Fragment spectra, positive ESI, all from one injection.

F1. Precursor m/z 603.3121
main peaks (10-100%) at m/z 147.076 [C5H11N2O3+], 169.133 [C9H17N2O+], 197.129 [C10H17N2O2+], 244.129 [C10H18N3O4+].
other peaks (0-10%) at m/z 136.074, 227.102, 233.129 [C13H17N2O2+], 245.130, 261.122 [C14H17N2O3+], 360.187 [C14H26N5O6+], 407.195, 504.239 [C25H34N3O8+].
What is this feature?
[M+H]+ of C29H42N6O8; probably CC(C)C(N)C(=O)N1CCCC1C(=O)NC(Cc1ccc(O)cc1)C(=O)N1CCCC1C(=O)NC(CCC(N)=O)C(=O)O or a near isomer. Retention time: 128 s.
Candidates for C29H42N6O8 [M+H]+, with the chance of each: CC(C)C(N)C(=O)N1CCCC1C(=O)NC(Cc1ccc(O)cc1)C(=O)N1CCCC1C(=O)NC(CCC(N)=O)C(=O)O (0.78) | something else (0.22)

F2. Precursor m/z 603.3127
main peaks (10-100%) at m/z 147.076 [C5H11N2O3+], 197.128 [C10H17N2O2+], 244.129 [C10H18N3O4+].
other peaks (0-10%) at m/z 136.075 [C8H10NO+], 169.132 [C9H17N2O+], 227.103, 245.129, 261.125, 360.193, 407.193, 603.314 [C29H43N6O8+ (precursor)].
Annotation?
[M+H]+ of C29H42N6O8; probably CC(C)C(N)C(=O)N1CCCC1C(=O)NC(Cc1ccc(O)cc1)C(=O)N1CCCC1C(=O)NC(CCC(N)=O)C(=O)O or a near isomer. Retention time: 130 s.
Candidates for C29H42N6O8 [M+H]+, with the chance of each: CC(C)C(N)C(=O)N1CCCC1C(=O)NC(Cc1ccc(O)cc1)C(=O)N1CCCC1C(=O)NC(CCC(N)=O)C(=O)O (0.78) | something else (0.22)

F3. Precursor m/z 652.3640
main peaks (10-100%) at m/z 208.106, 217.117, 226.119 [C10H16N3O3+], 314.170, 315.171, 339.197.
other peaks (0-10%) at m/z 181.098 [C9H13N2O2+], 183.151 [C10H19N2O+], 198.125 [C9H16N3O2+], 209.089 [C5H13N4O5+], 211.137, 276.174 [C20H22N+], 296.158, 321.191, 322.177, 391.228, 436.256, 634.361 [C30H48N7O8+].
Annotation?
Ion C30H50N7O9+, likely [M+H]+ of C30H49N7O9; structure open. Class: Polypeptides. Retention time: 130 s.
Candidates for C30H49N7O9 [M+H]+, with the chance of each: CC(C)CC(NC(=O)C1CCCN1C(=O)C(N)CCC(N)=O)C(=O)N1CCCC1C(=O)N1CCCC1C(=O)NC(C(=O)O)C(C)O (in silico) (0.13) | something else (0.87)

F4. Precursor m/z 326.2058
main peaks (10-100%) at m/z 70.062, 86.097 [C5H12N+], 116.069, 129.101 [C6H13N2O+], 172.040 [C10H6NO2+], 182.090, 183.148 [C10H19N2O+], 190.030, 207.102 [C12H15O3+], 208.112 [C15H14N+], 209.089, 211.146 [C11H19N2O2+], 213.121, 215.141, 226.114, 229.155 [C11H21N2O3+], 276.168 [C15H22N3O2+], 322.178.
Identity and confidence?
Best ion formula, uncertain: C16H28N3O4+. Retention time: 131 s.
Candidates for C16H27N3O4 [M+H]+, with the chance of each: Ile-Pro-Pro, CCC(C)C(N)C(=O)N1CCCC1C(=O)N1CCCC1C(=O)O (0.21) | Leu-Pro-Pro, CC(C)CC(N)C(=O)N1CCCC1C(=O)N1CCCC1C(=O)O (0.11) | Pro-Ile-Pro, CCC(C)C(NC(=O)C1CCCN1)C(=O)N1CCCC1C(=O)O (0.09) | Pro-Leu-Pro, CC(C)CC(NC(=O)C1CCCN1)C(=O)N1CCCC1C(=O)O (0.08) | Pro-Pro-Ile, CCC(C)C(NC(=O)C1CCCN1C(=O)C1CCCN1)C(=O)O (0.03) | something else (0.48)

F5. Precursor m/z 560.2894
main peaks (10-100%) at m/z 185.089, 203.100, 217.118 [C9H17N2O4+], 231.098 [C9H15N2O5+], 245.114.
other peaks (0-10%) at m/z 86.095 [C5H12N+], 140.072 [C7H10NO2+], 158.077, 169.094, 183.145, 199.102 [C4H15N4O5+], 218.114 [C8H16N3O4+], 220.111 [C16H14N+], 232.103, 247.115 [C11H19O6+], 330.200, 475.803.
What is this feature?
Ion C24H42N5O10+, likely [M+H]+ of C24H41N5O10; structure open. Class: Polypeptides. Retention time: 132 s.
Candidates for C24H41N5O10 [M+H]+, with the chance of each: CCC(C)C(NC(=O)C(CCC(=O)O)NC(=O)C(N)C(C)O)C(=O)N1CCCC1C(=O)NC(C(=O)O)C(C)O (in silico) (0.10) | CC(C)CC(NC(=O)C(CCC(=O)O)NC(=O)C(N)C(C)O)C(=O)N1CCCC1C(=O)NC(C(=O)O)C(C)O (in silico) (0.05) | something else (0.85)

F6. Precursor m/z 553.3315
main peaks (10-100%) at m/z 147.076 [C5H11N2O3+], 183.147, 211.144 [C11H19N2O2+], 244.130 [C10H18N3O4+].
other peaks (0-10%) at m/z 245.130, 553.336 [C26H45N6O7+ (precursor)].
What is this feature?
[M+H]+ of C26H44N6O7; a weak lead is CC(C)CC(N)C(=O)N1CCCC1C(=O)NC(C(=O)N1CCCC1C(=O)NC(CCC(N)=O)C(=O)O)C(C)C or something close to it. Retention time: 134 s.
Candidates for C26H44N6O7 [M+H]+, with the chance of each: CC(C)CC(N)C(=O)N1CCCC1C(=O)NC(C(=O)N1CCCC1C(=O)NC(CCC(N)=O)C(=O)O)C(C)C (0.54) | CCC(C)C(N)C(=O)N1CCCC1C(=O)NC(C(=O)N1CCCC1C(=O)NC(CCC(N)=O)C(=O)O)C(C)C (in silico) (0.07) | something else (0.39)

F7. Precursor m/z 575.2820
main peaks (10-100%) at m/z 115.084, 120.083, 138.051, 216.105, 217.134 [C13H17N2O+], 226.126 [C8H20NO6+], 245.129 [C14H17N2O2+], 246.130, 323.175 [C20H23N2O2+], 328.221, 331.159, 332.150 [C18H22NO5+], 394.175, 428.209, 429.226, 447.251, 470.250 [C22H36N3O8+], 558.287.
Which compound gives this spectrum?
[M+H]+ of C27H38N6O8; a weak lead is NC(=O)CCC(NC(=O)C1CCCN1C(=O)C1CCCN1C(=O)C(N)Cc1ccccc1)C(=O)NC(CO)C(=O)O or something close to it. A better scan would help confirm this. Retention time: 135 s.
Candidates for C27H38N6O8 [M+H]+, with the chance of each: NC(=O)CCC(NC(=O)C1CCCN1C(=O)C1CCCN1C(=O)C(N)Cc1ccccc1)C(=O)NC(CO)C(=O)O (0.67) | something else (0.33)

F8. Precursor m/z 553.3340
main peaks (10-100%) at m/z 147.076 [C5H11N2O3+], 183.149 [C10H19N2O+], 211.144 [C11H19N2O2+], 244.130 [C10H18N3O4+].
other peaks (0-10%) at m/z 245.131.
Which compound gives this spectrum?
[M+H]+ of C26H44N6O7; a weak lead is CC(C)CC(N)C(=O)N1CCCC1C(=O)NC(C(=O)N1CCCC1C(=O)NC(CCC(N)=O)C(=O)O)C(C)C or something close to it. Retention time: 136 s.
Candidates for C26H44N6O7 [M+H]+, with the chance of each: CC(C)CC(N)C(=O)N1CCCC1C(=O)NC(C(=O)N1CCCC1C(=O)NC(CCC(N)=O)C(=O)O)C(C)C (0.54) | CCC(C)C(N)C(=O)N1CCCC1C(=O)NC(C(=O)N1CCCC1C(=O)NC(CCC(N)=O)C(=O)O)C(C)C (in silico) (0.07) | something else (0.39)

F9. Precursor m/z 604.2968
main peaks (10-100%) at m/z 116.073, 136.075 [C8H10NO+], 169.132, 197.128 [C10H17N2O2+], 227.102 [C10H15N2O4+], 229.120, 233.127 [C13H17N2O2+], 245.117 [C15H17O3+], 261.122, 326.170, 342.181 [C19H24N3O3+], 360.190, 441.232, 461.234 [C23H33N4O6+], 489.233 [C24H33N4O7+], 604.300 [C29H42N5O9+ (precursor)].
other peaks (0-10%) at m/z 70.065 [C4H8N+], 234.131.
Identity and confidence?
[M+H]+ of C29H41N5O9; probably beta-casochemotide-1, CC(C)C(NC(=O)C1CCCN1C(=O)C(N)Cc1ccc(O)cc1)C(=O)NC(CCC(=O)O)C(=O)N1CCCC1C(=O)O or a near isomer. Retention time: 138 s.
Candidates for C29H41N5O9 [M+H]+, with the chance of each: beta-casochemotide-1, CC(C)C(NC(=O)C1CCCN1C(=O)C(N)Cc1ccc(O)cc1)C(=O)NC(CCC(=O)O)C(=O)N1CCCC1C(=O)O (0.74) | something else (0.26)

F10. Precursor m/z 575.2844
main peaks (10-100%) at m/z 120.078, 195.112 [C10H15N2O2+], 217.129 [C8H17N4O3+], 218.128 [C12H16N3O+], 226.118 [C10H16N3O3+], 245.127 [C14H17N2O2+], 314.135 [C13H20N3O6+], 331.159, 428.211, 429.221.
other peaks (0-10%) at m/z 70.067 [C4H8N+], 198.122, 216.099 [C8H14N3O4+], 234.109 [C8H16N3O5+], 247.125 [C17H15N2+], 305.164, 323.173, 470.251 [C22H36N3O8+].
Which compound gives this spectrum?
[M+H]+ of C27H38N6O8; probably NC(=O)CCC(NC(=O)C1CCCN1C(=O)C1CCCN1C(=O)C(N)Cc1ccccc1)C(=O)NC(CO)C(=O)O or a near isomer. A better scan would help confirm this. Retention time: 139 s.
Candidates for C27H38N6O8 [M+H]+, with the chance of each: NC(=O)CCC(NC(=O)C1CCCN1C(=O)C1CCCN1C(=O)C(N)Cc1ccccc1)C(=O)NC(CO)C(=O)O (0.72) | something else (0.28)

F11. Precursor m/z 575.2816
main peaks (10-100%) at m/z 120.080 [C8H10N+], 216.100, 217.130 [C8H17N4O3+], 218.133, 226.115 [C5H16N5O5+], 234.109 [C8H16N3O5+], 245.127, 314.138, 323.173, 331.161, 428.212, 429.213.
other peaks (0-10%) at m/z 227.114, 230.117 [C14H16NO2+], 332.165, 342.175, 558.246, 575.287 [C27H39N6O8+ (precursor)].
What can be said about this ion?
[M+H]+ of C27H38N6O8; probably NC(=O)CCC(NC(=O)C1CCCN1C(=O)C1CCCN1C(=O)C(N)Cc1ccccc1)C(=O)NC(CO)C(=O)O or a near isomer. Class: Polypeptides. Retention time: 140 s.
Candidates for C27H38N6O8 [M+H]+, with the chance of each: NC(=O)CCC(NC(=O)C1CCCN1C(=O)C1CCCN1C(=O)C(N)Cc1ccccc1)C(=O)NC(CO)C(=O)O (0.74) | something else (0.26)

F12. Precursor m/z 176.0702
main peaks (10-100%) at m/z 120.044 [C7H6NO+], 130.062, 135.063, 159.070, 174.092.
other peaks (0-10%) at m/z 95.050 [C6H7O+], 117.055, 131.049 [C9H7O+], 134.058, 144.053, 158.056, 160.069.
What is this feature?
Ion C10H10NO2+, likely [M+H]+ of C10H9NO2; structure open. Class: Quinolines and derivatives. A better scan would help confirm this. Retention time: 141 s.
Candidates for C10H9NO2 [M+H]+, with the chance of each: 1-hydroxy-2-methylquinolin-4-one, Cc1cc(=O)c2ccccc2n1O (0.41) | something else (0.59)

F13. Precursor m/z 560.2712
main peaks (10-100%) at m/z 141.100, 169.095, 245.113 [C10H17N2O5+], 316.155 [C18H22NO4+], 392.176 [C14H26N5O8+].
other peaks (0-10%) at m/z 70.065 [C4H8N+], 120.083, 246.117.
What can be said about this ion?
[M+H]+ of C27H37N5O8; probably CC(N)C(=O)N1CCCC1C(=O)NC(Cc1ccccc1)C(=O)N1CCCC1C(=O)NC(CCC(=O)O)C(=O)O or a near isomer. Retention time: 141 s.
Candidates for C27H37N5O8 [M+H]+, with the chance of each: CC(N)C(=O)N1CCCC1C(=O)NC(Cc1ccccc1)C(=O)N1CCCC1C(=O)NC(CCC(=O)O)C(=O)O (0.75) | something else (0.25)

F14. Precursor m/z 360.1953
main peaks (10-100%) at m/z 104.053 [C4H10NS+], 183.147, 229.153 [C11H21N2O3+], 230.156.
other peaks (0-10%) at m/z 70.065 [C4H8N+], 181.095, 312.198.
What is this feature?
Ion C16H30N3O4S+, likely [M+H]+ of C16H29N3O4S; structure open. Retention time: 142 s.
Candidates for C16H29N3O4S [M+H]+, with the chance of each: Met-Pro-Ile, CCC(C)C(NC(=O)C1CCCN1C(=O)C(N)CCSC)C(=O)O (0.26) | Met-Pro-Leu, CSCCC(N)C(=O)N1CCCC1C(=O)NC(CC(C)C)C(=O)O (0.21) | something else (0.53)

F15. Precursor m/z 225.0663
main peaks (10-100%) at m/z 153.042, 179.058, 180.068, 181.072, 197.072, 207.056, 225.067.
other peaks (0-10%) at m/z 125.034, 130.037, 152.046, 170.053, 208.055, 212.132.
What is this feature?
Best structure, with high confidence: phenazine-1-carboxylic acid, O=C(O)c1cccc2nc3ccccc3nc12 (C13H8N2O2, [M+H]+). Retention time: 177 s.

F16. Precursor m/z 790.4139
main peaks (10-100%) at m/z 155.080, 229.152, 233.126, 261.124 [C14H17N2O3+], 286.175, 383.230, 384.224, 530.296, 790.411 [C41H56N7O9+ (precursor)].
other peaks (0-10%) at m/z 127.088 [C6H11N2O+], 136.073, 217.138, 218.138, 230.156, 245.128 [C14H17N2O2+], 365.208, 408.187, 505.257.
Best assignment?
[M+H]+ of C41H55N7O9; a weak lead is CCC(C)C(NC(=O)C1CCCN1C(=O)CNC(=O)C1CCCN1C(=O)C(Cc1ccccc1)NC(=O)C1CCCN1C(=O)C(N)Cc1ccc(O)cc1)C(=O)O or something close to it. Retention time: 184 s.
Candidates for C41H55N7O9 [M+H]+, with the chance of each: CCC(C)C(NC(=O)C1CCCN1C(=O)CNC(=O)C1CCCN1C(=O)C(Cc1ccccc1)NC(=O)C1CCCN1C(=O)C(N)Cc1ccc(O)cc1)C(=O)O (0.67) | something else (0.33)

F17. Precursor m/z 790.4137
main peaks (10-100%) at m/z 155.081 [C7H11N2O2+], 217.130 [C8H17N4O3+], 229.154 [C11H21N2O3+], 233.133, 261.126, 286.176, 383.227, 384.231, 530.296, 790.407 [C41H56N7O9+ (precursor)].
other peaks (0-10%) at m/z 120.079 [C8H10N+], 136.071 [C3H10N3O3+], 270.143, 365.207, 408.184, 505.258, 562.267, 627.353.
What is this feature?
[M+H]+ of C41H55N7O9; a weak lead is CCC(C)C(NC(=O)C1CCCN1C(=O)CNC(=O)C1CCCN1C(=O)C(Cc1ccccc1)NC(=O)C1CCCN1C(=O)C(N)Cc1ccc(O)cc1)C(=O)O or something close to it. Retention time: 186 s.
Candidates for C41H55N7O9 [M+H]+, with the chance of each: CCC(C)C(NC(=O)C1CCCN1C(=O)CNC(=O)C1CCCN1C(=O)C(Cc1ccccc1)NC(=O)C1CCCN1C(=O)C(N)Cc1ccc(O)cc1)C(=O)O (0.67) | something else (0.33)

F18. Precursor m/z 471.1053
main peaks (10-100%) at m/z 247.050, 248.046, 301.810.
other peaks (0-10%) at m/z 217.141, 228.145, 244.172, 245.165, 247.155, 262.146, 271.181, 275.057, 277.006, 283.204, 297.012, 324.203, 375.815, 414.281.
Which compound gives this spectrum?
Composition C26H16N4NaO4+; not identified further. A better scan would help confirm this. Retention time: 203 s.

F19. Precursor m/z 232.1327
main peaks (10-100%) at m/z 146.053, 147.066, 175.063, 176.067, 188.071 [C11H10NO2+], 232.132 [C14H18NO2+ (precursor)].
other peaks (0-10%) at m/z 91.053 [C7H7+], 120.046 [C7H6NO+], 160.074 [C10H10NO+], 172.090, 177.067, 186.059, 230.151.
Identity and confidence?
Ion C14H18NO2+, likely [M+H]+ of C14H17NO2; structure open. Retention time: 213 s.
Candidates for C14H17NO2 [M+H]+, with the chance of each: 3-hydroxy-2-pentyl-1H-quinolin-4-one, CCCCCc1nc2ccccc2c(O)c1O (in silico) (0.13) | something else (0.87)

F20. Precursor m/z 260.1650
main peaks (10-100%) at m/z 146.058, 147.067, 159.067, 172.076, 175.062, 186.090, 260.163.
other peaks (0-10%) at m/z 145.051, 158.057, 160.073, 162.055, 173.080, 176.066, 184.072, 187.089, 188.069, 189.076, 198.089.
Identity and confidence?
Likely calcium adduct ion: CaC15H26N+. Retention time: 215 s.

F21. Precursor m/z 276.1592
main peaks (10-100%) at m/z 159.066, 162.056 [C9H8NO2+], 175.062, 202.087 [C12H12NO2+], 258.138, 274.181, 276.163.
other peaks (0-10%) at m/z 133.047, 156.083, 160.042, 184.082, 186.093 [C12H12NO+], 188.948, 189.088, 201.974, 230.113, 259.141, 273.210.
Best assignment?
Best ion formula, uncertain: C16H22NO3+. Retention time: 219 s.
Candidates, with the chance of each: 2-heptyl-1,3-dihydroxyquinolin-4-one, CCCCCCCc1c(O)c(=O)c2ccccc2n1O as [M+H]+ (0.09) | 3-hydroxy-2-(7-hydroxyheptyl)-1H-quinolin-4-one, OCCCCCCCc1nc2ccccc2c(O)c1O as [M+H]+ (in silico) (0.08) | 1-hydroxy-2-(7-hydroxyheptyl)quinolin-1-ium-4-ol, OCCCCCCCc1cc(O)c2ccccc2[n+]1O as [M+H]+ (0.04) | something else (0.79)

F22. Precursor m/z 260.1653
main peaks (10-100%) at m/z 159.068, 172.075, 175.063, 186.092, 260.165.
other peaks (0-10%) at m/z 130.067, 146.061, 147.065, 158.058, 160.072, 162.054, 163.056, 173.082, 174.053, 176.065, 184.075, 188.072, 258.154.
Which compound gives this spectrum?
Likely calcium adduct ion: CaC15H26N+. Retention time: 221 s.

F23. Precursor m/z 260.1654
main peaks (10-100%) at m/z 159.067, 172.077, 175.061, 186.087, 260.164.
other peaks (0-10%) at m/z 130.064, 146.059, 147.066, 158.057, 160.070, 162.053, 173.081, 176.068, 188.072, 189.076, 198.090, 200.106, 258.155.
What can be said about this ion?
Likely calcium adduct ion: CaC15H26N+. Retention time: 223 s.

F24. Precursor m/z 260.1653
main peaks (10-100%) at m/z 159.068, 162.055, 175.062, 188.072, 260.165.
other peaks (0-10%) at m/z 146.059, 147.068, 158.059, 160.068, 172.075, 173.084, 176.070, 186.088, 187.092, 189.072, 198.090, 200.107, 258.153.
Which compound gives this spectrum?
Likely calcium adduct ion: CaC15H26N+. Retention time: 226 s.

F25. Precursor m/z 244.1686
main peaks (10-100%) at m/z 159.066, 242.153, 244.170 [C16H22NO+ (precursor)].
other peaks (0-10%) at m/z 101.057, 146.061 [C9H8NO+], 147.064, 163.178, 168.078, 169.076, 172.072, 173.074, 175.057, 184.076, 185.083, 186.093 [C12H12NO+], 187.063.
Annotation?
Ion C16H22NO+, likely [M+H]+ of C16H21NO; structure open. Class: Quinolines and derivatives. Retention time: 228 s.
Candidates for C16H21NO [M+H]+, with the chance of each: HHQ, CCCCCCCc1cc(=O)c2ccccc2[nH]1 (0.43) | 2-(5-methylhexyl)-1H-quinolin-4-one, CC(C)CCCCc1cc(=O)c2ccccc2[nH]1 (0.10) | something else (0.47)

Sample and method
Organism: Pseudomonas aeruginosa
Instrument: microTOF LC
Genotype: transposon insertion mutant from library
Extract: ethyl acetate/methanol
Strain: PA14
Title: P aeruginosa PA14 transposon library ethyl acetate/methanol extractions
